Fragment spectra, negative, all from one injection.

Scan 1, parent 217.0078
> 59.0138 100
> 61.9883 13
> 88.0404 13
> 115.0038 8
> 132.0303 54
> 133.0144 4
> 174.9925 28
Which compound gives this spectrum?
No confident formula. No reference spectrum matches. The spectrum may be mixed. Elutes at 441 s. Collision energy 77.

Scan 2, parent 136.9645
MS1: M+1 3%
> 74.0239 3
> 78.9591 94 O3P- loss of C2H2O2
> 94.9807 4
> 119.0170 4
> 136.9646 100 precursor
Annotation?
Tentative composition C2H2O5P-. Elutes at 441 s. Collision energy 77.
Possible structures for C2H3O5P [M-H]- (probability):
- 11% O=C1COP(=O)(O)O1 (in silico)
- 89% something else

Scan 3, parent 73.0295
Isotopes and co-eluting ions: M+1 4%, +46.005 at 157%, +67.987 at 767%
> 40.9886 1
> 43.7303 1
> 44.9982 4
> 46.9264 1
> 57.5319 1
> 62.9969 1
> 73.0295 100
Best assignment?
The ion is C3H5O2-. Elutes at 444 s. Collision energy 77.

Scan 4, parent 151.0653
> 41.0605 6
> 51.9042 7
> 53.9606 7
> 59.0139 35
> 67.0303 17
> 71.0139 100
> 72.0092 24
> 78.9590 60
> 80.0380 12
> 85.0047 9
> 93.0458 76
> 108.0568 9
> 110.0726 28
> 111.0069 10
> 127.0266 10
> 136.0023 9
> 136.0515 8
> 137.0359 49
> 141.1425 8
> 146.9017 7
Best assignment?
By mass alone: 72.0092 C2H2NO2-. No confident formula. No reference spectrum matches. The spectrum may be mixed. Elutes at 445 s. Collision energy 77.

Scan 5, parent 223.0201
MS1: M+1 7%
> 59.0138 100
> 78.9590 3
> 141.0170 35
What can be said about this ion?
Probably not a sample metabolite as such: salt cluster ion, C6H9O6Na2-. Elutes at 446 s. Collision energy 77.

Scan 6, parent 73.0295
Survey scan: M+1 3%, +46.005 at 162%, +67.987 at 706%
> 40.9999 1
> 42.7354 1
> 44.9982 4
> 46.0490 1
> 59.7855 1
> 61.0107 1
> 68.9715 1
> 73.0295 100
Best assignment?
The ion is C3H5O2-. Elutes at 449 s. Collision energy 77.

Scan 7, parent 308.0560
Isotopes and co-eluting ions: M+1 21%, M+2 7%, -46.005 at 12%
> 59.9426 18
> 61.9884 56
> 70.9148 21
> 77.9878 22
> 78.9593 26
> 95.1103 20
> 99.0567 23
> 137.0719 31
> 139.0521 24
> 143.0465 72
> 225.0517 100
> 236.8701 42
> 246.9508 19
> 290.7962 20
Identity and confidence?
By mass alone: 143.0465 C5H7N2O3-, 137.0719 C7H9N2O-, 99.0567 C4H7N2O-. Ranked ion formulas (unconfirmed): C9H14N3O7S- 0.40. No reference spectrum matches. Elutes at 449 s. Collision energy 77.

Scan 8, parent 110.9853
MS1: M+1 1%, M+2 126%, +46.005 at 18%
> 41.9986 3
> 78.9591 100 O3P- metaphosphate
> 110.9853 11 precursor
Which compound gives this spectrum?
Likely Methyl dihydrogen phosphate, COP(=O)(O)O (CH5O4P, [M-H]-). Elutes at 449 s. Collision energy 77.
Possible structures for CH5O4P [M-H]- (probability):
- 80% Methyl dihydrogen phosphate, COP(=O)(O)O
- 20% something else

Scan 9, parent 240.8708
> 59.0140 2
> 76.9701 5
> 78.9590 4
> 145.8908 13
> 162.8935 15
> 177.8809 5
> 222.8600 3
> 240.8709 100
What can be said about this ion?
Reads as inorganic or metal-containing ion. Elutes at 450 s. Collision energy 77.

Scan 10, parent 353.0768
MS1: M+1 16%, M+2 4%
> 58.0299 6 C2H4NO-
> 61.9706 20
> 63.9624 14
> 74.0248 17 C2H4NO2-
> 78.9590 9
> 79.9812 16
> 86.0246 7 C3H4NO2-
> 99.0563 17 C4H7N2O-
> 128.0353 56 C5H6NO3-
> 141.8905 3
> 143.0462 100 C5H7N2O3-
> 146.0460 7 C5H8NO4-
> 153.0675 3
> 158.8934 8
> 159.8939 8
> 166.0985 4
> 179.0461 12 C8H7N2O3-
> 181.0617 3
> 188.9395 4
> 210.0883 21 C9H12N3O3-
> 236.8707 6
> 237.8712 8
> 254.0784 20 C10H12N3O5- loss of H5NO3S
> 272.0887 26 C10H14N3O6- loss of H3NO2S
> 316.8609 3
> 353.0768 3 precursor
Best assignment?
Likely NC(CCC(=O)NC(CS(N)(=O)=O)C(=O)NCC(=O)O)C(=O)O or a close isomer (C10H18N4O8S, [M-H]-). Elutes at 450 s. Collision energy 77.
Possible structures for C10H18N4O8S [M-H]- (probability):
- 75% NC(CCC(=O)NC(CS(N)(=O)=O)C(=O)NCC(=O)O)C(=O)O
- 25% something else

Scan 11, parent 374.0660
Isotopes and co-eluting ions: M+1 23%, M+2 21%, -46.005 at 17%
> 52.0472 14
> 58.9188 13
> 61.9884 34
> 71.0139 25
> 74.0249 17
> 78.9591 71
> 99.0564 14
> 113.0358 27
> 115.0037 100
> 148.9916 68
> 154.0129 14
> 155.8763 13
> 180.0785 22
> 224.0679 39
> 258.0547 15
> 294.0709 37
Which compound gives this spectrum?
By mass alone: 115.0037 C4H3O4-, 113.0358 C4H5N2O2-, 99.0564 C4H7N2O-, 74.0249 C2H4NO2-, 71.0139 C3H3O2-. Possible markers: 74.0249 (glycinate). Ranked ion formulas (unconfirmed): C16H13ClN5O4- 0.17. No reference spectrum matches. Elutes at 450 s. Collision energy 77.

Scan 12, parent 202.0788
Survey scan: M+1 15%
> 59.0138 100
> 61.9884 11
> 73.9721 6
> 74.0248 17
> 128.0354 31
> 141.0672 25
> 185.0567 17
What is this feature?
By mass alone: 141.0672 C6H9N2O2-. No confident formula. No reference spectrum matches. Elutes at 451 s. Collision energy 77.

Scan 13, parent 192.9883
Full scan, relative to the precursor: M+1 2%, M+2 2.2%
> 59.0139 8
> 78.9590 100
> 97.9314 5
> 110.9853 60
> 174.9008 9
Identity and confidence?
Reads as inorganic or metal-containing ion. Elutes at 452 s. Collision energy 77.

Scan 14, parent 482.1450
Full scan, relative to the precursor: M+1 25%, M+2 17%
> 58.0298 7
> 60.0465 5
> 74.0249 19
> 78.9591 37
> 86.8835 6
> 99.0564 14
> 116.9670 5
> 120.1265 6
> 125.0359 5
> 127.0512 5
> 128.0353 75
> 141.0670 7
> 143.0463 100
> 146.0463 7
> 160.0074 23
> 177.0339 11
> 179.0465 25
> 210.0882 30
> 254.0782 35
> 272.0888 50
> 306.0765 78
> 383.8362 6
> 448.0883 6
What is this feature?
By mass alone: 146.0463 C5H8NO4-, 143.0463 C5H7N2O3-, 141.0670 C6H9N2O2-, 128.0353 C5H6NO3-, 127.0512 C5H7N2O2-, 125.0359 C5H5N2O2-, 99.0564 C4H7N2O-, 74.0249 C2H4NO2-, 58.0298 C2H4NO-. Possible markers: 74.0249 (glycinate). Ranked ion formulas (unconfirmed): C17H28N3O11S- 0.21. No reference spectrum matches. Elutes at 454 s. Collision energy 77.

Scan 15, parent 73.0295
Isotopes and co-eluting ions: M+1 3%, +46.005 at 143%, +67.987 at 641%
> 40.6830 1
> 44.9982 4 CHO2- loss of C2H4
> 45.0035 1
> 52.3051 1
> 65.0927 1
> 73.0295 100 precursor
Best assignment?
Likely formula C3H6O2 ([M-H]-, ion C3H5O2-). Elutes at 454 s. Collision energy 77.
Possible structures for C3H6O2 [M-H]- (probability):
- 17% propionate, CCC(=O)O
- 7% Hydroxyacetone, CC(=O)CO
- 6% Methyl acetate, COC(C)=O
- 70% something else

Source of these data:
Species: Mus musculus
MS platform: Thermo orbitrap exploris 240
Genotype: MBC knockout
Time: 24 h
Treatment: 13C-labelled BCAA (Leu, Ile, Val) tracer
Material: differentiated brown adipocytes
Run details: chromatography: HILIC; ACQUITY UPLC BEH Amide (100 × 2.1mm, 1.7um); Cell
Dataset: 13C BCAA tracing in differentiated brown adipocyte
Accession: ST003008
